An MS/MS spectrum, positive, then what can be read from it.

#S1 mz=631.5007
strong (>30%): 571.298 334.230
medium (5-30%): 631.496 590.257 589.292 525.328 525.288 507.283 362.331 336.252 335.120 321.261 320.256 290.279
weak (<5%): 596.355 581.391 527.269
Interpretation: Best ion formula, uncertain: C36H68N2NaO5+. This ion alone may not settle the call. Some main peaks are unassigned, so the spectrum may be mixed. Eluted at 399 s.

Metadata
Source given for the study: unidentified soil organisms
Mass spectrometer: TripleTOF 5600
Method: positive mode, TripleTOF 5600
Material: soil
Project: Nitrogen deposition soil samples
Accession: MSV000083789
